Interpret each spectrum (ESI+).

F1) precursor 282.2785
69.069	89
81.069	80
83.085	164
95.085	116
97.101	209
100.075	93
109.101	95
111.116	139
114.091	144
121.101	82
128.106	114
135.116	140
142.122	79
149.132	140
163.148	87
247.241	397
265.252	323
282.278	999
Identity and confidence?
Tentatively the lipid FA 18:1 amide (C18H35NO, [M+H]+). Estimated probability 0.51. Observed at 10.8 min.
Peak formulas, by exact mass: 69.069: C5H9+; 81.069: C6H9+; 83.085: C6H11+; 95.085: C7H11+; 97.101: C7H13+; 100.075: C5H10NO+; 109.101: C8H13+; 111.116: C8H15+; 114.091: C6H12NO+; 121.101: C9H13+; 128.106: C7H14NO+; 135.116: C10H15+; 142.122: C8H16NO+; 149.132: C11H17+; 247.241: C18H31+ (H2O + NH3 lost); 265.252: C18H33O+ (NH3 lost); 282.278: C18H36NO+ precursor

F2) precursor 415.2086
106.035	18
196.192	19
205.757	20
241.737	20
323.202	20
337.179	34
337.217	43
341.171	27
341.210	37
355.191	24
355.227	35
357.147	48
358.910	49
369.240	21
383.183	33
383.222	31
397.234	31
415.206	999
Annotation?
Ion formula probably C22H32NaO6+. This scan alone may not settle the call. Observed at 9.8 min.

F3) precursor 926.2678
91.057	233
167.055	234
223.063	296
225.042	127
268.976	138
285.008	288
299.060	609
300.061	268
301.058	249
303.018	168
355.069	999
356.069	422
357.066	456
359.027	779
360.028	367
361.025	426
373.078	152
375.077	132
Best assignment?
Reads as siloxane background ion. Estimated probability 0.95. Observed at 11.0 min.

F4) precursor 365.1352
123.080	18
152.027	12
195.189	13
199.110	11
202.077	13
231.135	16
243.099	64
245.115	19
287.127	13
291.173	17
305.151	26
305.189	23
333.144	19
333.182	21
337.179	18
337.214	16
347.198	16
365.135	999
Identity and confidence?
Ion formula probably C20H22NaO5+. Observed at 9.6 min.

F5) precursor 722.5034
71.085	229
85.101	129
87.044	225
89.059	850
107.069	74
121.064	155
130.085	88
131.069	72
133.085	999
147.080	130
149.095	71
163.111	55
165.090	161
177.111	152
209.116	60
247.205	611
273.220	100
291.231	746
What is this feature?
[M+NH4]+ of C37H68O12; a weak lead is CCCCCCCCCc1ccc(OCCOCCOCCOCCOCCOCCOCCOCCOCCOCCOCCO)cc1 or something close to it. Estimated probability 0.52. Observed at 9.9 min.
Structure candidates for C37H68O12 [M+NH4]+, most likely first: CCCCCCCCCc1ccc(OCCOCCOCCOCCOCCOCCOCCOCCOCCOCCOCCO)cc1, p=37%; CCCCCCC(C)(C)c1ccc(OCCOCCOCCOCCOCCOCCOCCOCCOCCOCCOCCO)cc1, p=11%; CCC(C)CCC(CC)c1ccc(OCCOCCOCCOCCOCCOCCOCCOCCOCCOCCOCCO)cc1, p=6%; not listed, p=46%
Peak formulas, by exact mass: 71.085: C5H11+; 85.101: C6H13+; 87.044: C4H7O2+; 89.059: C4H9O2+; 107.069: C4H11O3+; 121.064: C8H9O+; 131.069: C6H11O3+; 133.085: C6H13O3+; 147.080: C10H11O+; 149.095: C10H13O+; 163.111: C11H15O+; 165.090: C10H13O2+; 177.111: C8H17O4+; 209.116: C12H17O3+; 247.205: C17H27O+; 273.220: C19H29O+; 291.231: C19H31O2+

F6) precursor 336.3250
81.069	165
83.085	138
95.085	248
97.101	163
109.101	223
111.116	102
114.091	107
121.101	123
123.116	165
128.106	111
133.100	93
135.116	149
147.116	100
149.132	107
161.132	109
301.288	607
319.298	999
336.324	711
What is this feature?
Tentatively the lipid FA 22:2 amide (C22H41NO, [M+H]+). Estimated probability 0.63. Observed at 11.3 min.
Peak formulas, by exact mass: 81.069: C6H9+; 83.085: C6H11+; 95.085: C7H11+; 97.101: C7H13+; 109.101: C8H13+; 111.116: C8H15+; 114.091: C6H12NO+; 121.101: C9H13+; 123.116: C9H15+; 128.106: C7H14NO+; 133.100: C10H13+; 135.116: C10H15+; 147.116: C11H15+; 149.132: C11H17+; 161.132: C12H17+; 301.288: C22H37+ (H2O + NH3 lost); 319.298: C22H39O+ (NH3 lost); 336.324: C22H42NO+ precursor

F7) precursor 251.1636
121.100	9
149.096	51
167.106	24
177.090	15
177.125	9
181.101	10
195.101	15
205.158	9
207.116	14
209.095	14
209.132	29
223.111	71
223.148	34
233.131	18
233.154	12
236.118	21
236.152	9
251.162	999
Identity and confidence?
C15H23O3+; most likely C15H22O3 as [M+H]+. No structure assigned. Observed at 9.3 min.

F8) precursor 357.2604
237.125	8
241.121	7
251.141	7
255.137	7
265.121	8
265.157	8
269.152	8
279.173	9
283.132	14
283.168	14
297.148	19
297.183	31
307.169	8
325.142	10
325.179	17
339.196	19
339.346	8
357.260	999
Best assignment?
Ion formula C18H38NaO5+; adduct and structure open. This ion alone may not settle the call. Observed at 9.5 min.

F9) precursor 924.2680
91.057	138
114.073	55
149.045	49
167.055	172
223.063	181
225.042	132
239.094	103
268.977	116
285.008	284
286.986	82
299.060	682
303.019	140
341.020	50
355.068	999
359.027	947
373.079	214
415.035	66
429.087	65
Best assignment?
Reads as siloxane background ion. Estimated probability 0.95. Observed at 11.0 min.

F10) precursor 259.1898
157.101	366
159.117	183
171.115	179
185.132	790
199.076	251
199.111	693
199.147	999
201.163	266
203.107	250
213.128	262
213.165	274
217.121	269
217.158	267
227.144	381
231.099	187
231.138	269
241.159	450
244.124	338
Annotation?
Ion formula probably C14H27O4+. The call may need more than this one scan. Observed at 9.7 min.

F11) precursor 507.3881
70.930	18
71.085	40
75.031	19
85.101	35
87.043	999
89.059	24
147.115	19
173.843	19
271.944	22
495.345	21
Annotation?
[M+H]+ of C27H54O8; a weak lead is CCCCCCCCCCCCCOCCOCCOCCOCCOCCOCCOC(C)=O or something close to it. Estimated probability 0.61. Observed at 10.7 min.
Structure candidates for C27H54O8 [M+H]+, most likely first: CCCCCCCCCCCCCOCCOCCOCCOCCOCCOCCOC(C)=O, p=61%; not listed, p=39%
Peak formulas, by exact mass: 87.043: C4H7O2+

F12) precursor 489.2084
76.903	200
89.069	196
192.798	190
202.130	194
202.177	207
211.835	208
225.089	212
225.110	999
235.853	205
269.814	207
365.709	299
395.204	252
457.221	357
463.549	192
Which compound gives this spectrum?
Ion formula C24H34NaO9+; adduct and structure open. Observed at 9.8 min.

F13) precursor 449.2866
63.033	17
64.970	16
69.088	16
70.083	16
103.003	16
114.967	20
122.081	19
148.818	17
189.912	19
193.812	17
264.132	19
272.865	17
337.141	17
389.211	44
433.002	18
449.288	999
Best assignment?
Ion formula probably C24H42NaO6+. This scan alone may not settle the call. Observed at 9.6 min.

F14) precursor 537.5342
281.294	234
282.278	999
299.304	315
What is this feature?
Likely N-[2-(hexadecanoylamino)ethyl]hexadecanamide, CCCCCCCCCCCCCCCC(=O)NCCNC(=O)CCCCCCCCCCCCCCC or a close isomer (C34H68N2O2, [M+H]+). Estimated probability 0.73. Observed at 11.3 min.
Structure candidates for C34H68N2O2 [M+H]+, most likely first: N-[2-(hexadecanoylamino)ethyl]hexadecanamide, CCCCCCCCCCCCCCCC(=O)NCCNC(=O)CCCCCCCCCCCCCCC, p=73%; 2-hexyl-N-[2-(2-hexyldecanoylamino)ethyl]decanamide, CCCCCCCCC(CCCCCC)C(=O)NCCNC(=O)C(CCCCCC)CCCCCCCC, p=4%; not listed, p=23%
Peak formulas, by exact mass: 281.294: C18H37N2+; 282.278: C18H36NO+; 299.304: C18H39N2O+

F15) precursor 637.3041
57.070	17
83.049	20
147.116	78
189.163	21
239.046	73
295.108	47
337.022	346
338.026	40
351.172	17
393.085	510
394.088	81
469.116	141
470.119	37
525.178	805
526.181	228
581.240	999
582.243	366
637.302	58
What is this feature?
Ion formula probably C33H51O8P2+. Estimated probability 0.58. Observed at 10.6 min.
Structure candidates for C33H50O8P2 [M+H]+, most likely first: CC(C)(C)c1ccc(OP2(=O)OCC3(CO2)COP(=O)(Oc2ccc(C(C)(C)C)cc2C(C)(C)C)OC3)c(C(C)(C)C)c1, p=47%; not listed, p=53%
Peak formulas, by exact mass: 147.116: C11H15+; 239.046: C11H12O4P+; 295.108: C15H20O4P+; 337.022: C11H15O8P2+; 393.085: C15H23O8P2+; 469.116: C21H27O8P2+; 525.178: C25H35O8P2+; 581.240: C29H43O8P2+ (C4H8 lost); 637.302: C33H51O8P2+ precursor

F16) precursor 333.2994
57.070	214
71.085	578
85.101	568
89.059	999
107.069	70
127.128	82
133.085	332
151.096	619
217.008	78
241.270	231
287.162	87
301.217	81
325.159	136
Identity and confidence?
[M+H]+ of C19H40O4; a weak lead is 2-[2-(2-tridecoxyethoxy)ethoxy]ethanol, CCCCCCCCCCCCCOCCOCCOCCO or something close to it. Estimated probability 0.63. Observed at 10.3 min.
Structure candidates for C19H40O4 [M+H]+, most likely first: 2-[2-(2-tridecoxyethoxy)ethoxy]ethanol, CCCCCCCCCCCCCOCCOCCOCCO, p=63%; 2-[2-[2-(11-methyldodecoxy)ethoxy]ethoxy]ethanol, CC(C)CCCCCCCCCCOCCOCCOCCO, p=4%; not listed, p=33%
Peak formulas, by exact mass: 57.070: C4H9+; 71.085: C5H11+; 85.101: C6H13+; 107.069: C4H11O3+; 151.096: C6H15O4+

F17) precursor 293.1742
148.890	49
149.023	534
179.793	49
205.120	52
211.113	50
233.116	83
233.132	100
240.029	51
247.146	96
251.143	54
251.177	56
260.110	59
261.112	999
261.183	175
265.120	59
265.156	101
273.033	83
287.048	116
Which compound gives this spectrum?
C17H25O4+; most likely C17H24O4 as [M+H]+. No structure assigned. Observed at 9.5 min.

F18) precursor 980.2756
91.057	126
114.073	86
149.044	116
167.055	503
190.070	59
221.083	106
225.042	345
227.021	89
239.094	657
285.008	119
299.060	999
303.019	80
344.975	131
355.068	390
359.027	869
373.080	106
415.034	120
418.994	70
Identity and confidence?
Reads as siloxane background ion. Estimated probability 0.95. Observed at 11.2 min.

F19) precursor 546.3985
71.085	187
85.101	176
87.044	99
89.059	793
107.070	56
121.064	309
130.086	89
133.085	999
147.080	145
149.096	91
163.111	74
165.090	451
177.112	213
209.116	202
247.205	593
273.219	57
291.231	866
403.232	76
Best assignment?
[M+NH4]+ of C29H52O8; a weak lead is CCCCCCCCCc1ccc(OCCOCCOCCOCCOCCOCCOCCO)cc1 or something close to it. Estimated probability 0.52. Observed at 10.0 min.
Structure candidates for C29H52O8 [M+NH4]+, most likely first: CCCCCCCCCc1ccc(OCCOCCOCCOCCOCCOCCOCCO)cc1, p=22%; CCCCCCC(C)(C)c1ccc(OCCOCCOCCOCCOCCOCCOCCO)cc1, p=18%; not listed, p=60%
Peak formulas, by exact mass: 71.085: C5H11+; 85.101: C6H13+; 87.044: C4H7O2+; 107.070: C4H11O3+; 121.064: C8H9O+; 147.080: C10H11O+; 149.096: C10H13O+; 163.111: C11H15O+; 165.090: C10H13O2+; 209.116: C12H17O3+; 247.205: C17H27O+; 273.219: C19H29O+; 291.231: C19H31O2+; 403.232: C20H35O8+

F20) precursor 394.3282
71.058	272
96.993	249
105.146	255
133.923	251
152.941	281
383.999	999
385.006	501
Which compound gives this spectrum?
Ion formula probably C22H45NNaO3+. This ion alone may not settle the call. Observed at 9.7 min.

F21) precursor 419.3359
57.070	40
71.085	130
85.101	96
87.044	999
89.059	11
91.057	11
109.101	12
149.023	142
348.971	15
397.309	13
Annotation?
C23H47O6+; most likely C23H46O6 as [M+H]+. No structure assigned. Estimated probability 0.87. Observed at 10.7 min.
Structure candidates for C23H46O6 [M+H]+, most likely first: 2-[2-[2-(2-tridecoxyethoxy)ethoxy]ethoxy]ethyl acetate, CCCCCCCCCCCCCOCCOCCOCCOCCOC(C)=O, p=26%; CCCCOCCOCCOCCOCCCC(=O)OCCC(C)CC(C)(C)C, p=3%; not listed, p=71%
Peak formulas, by exact mass: 71.085: C5H11+; 85.101: C6H13+; 87.044: C4H7O2+

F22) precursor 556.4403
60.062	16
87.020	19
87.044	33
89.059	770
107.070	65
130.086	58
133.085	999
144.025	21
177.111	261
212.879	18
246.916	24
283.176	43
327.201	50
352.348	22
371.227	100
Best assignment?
Likely Octaethylene glycol monododecyl ether, CCCCCCCCCCCCOCCOCCOCCOCCOCCOCCOCCOCCO or a close isomer (C28H58O9, [M+NH4]+). Estimated probability 0.70. Observed at 10.1 min.
Structure candidates for C28H58O9 [M+NH4]+, most likely first: Octaethylene glycol monododecyl ether, CCCCCCCCCCCCOCCOCCOCCOCCOCCOCCOCCOCCO, p=70%; not listed, p=30%
Peak formulas, by exact mass: 89.059: C4H9O2+; 107.070: C4H11O3+; 133.085: C6H13O3+; 177.111: C8H17O4+; 371.227: C16H35O9+

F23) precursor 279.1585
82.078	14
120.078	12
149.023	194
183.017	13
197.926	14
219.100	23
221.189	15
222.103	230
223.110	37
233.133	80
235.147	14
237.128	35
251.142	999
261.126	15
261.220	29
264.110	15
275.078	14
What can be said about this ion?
Ion formula probably C16H23O4+. Observed at 9.8 min.

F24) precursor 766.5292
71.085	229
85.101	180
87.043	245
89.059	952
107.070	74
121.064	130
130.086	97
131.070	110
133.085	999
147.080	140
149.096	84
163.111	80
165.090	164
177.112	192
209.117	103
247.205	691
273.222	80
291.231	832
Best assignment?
[M+NH4]+ of C39H72O13; a weak lead is CCCCCCCCCc1ccc(OCCOCCOCCOCCOCCOCCOCCOCCOCCOCCOCCOCCO)cc1 or something close to it. Estimated probability 0.52. Observed at 9.9 min.
Structure candidates for C39H72O13 [M+NH4]+, most likely first: CCCCCCCCCc1ccc(OCCOCCOCCOCCOCCOCCOCCOCCOCCOCCOCCOCCO)cc1, p=33%; CCCCCCC(C)(C)c1ccc(OCCOCCOCCOCCOCCOCCOCCOCCOCCOCCOCCOCCO)cc1, p=4%; not listed, p=63%
Peak formulas, by exact mass: 71.085: C5H11+; 85.101: C6H13+; 87.043: C4H7O2+; 89.059: C4H9O2+; 107.070: C4H11O3+; 121.064: C8H9O+; 131.070: C6H11O3+; 133.085: C6H13O3+; 147.080: C10H11O+; 149.096: C10H13O+; 163.111: C11H15O+; 165.090: C10H13O2+; 177.112: C8H17O4+; 209.117: C12H17O3+; 247.205: C17H27O+; 291.231: C19H31O2+

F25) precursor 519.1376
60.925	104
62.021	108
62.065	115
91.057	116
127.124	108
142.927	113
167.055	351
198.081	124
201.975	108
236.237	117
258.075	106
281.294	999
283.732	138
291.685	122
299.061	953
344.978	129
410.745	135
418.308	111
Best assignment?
Reads as siloxane background ion. This scan alone may not settle the call. Estimated probability 0.93. Observed at 10.8 min.

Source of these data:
Source given for the study: environmental samples
Acquired on: Q Exactive
Study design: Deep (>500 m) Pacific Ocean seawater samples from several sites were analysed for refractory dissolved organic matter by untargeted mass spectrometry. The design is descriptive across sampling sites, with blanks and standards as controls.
Sample: material: deep seawater dissolved organic matter; setting: Station M, Pacific, deep water (>500 m)
Study: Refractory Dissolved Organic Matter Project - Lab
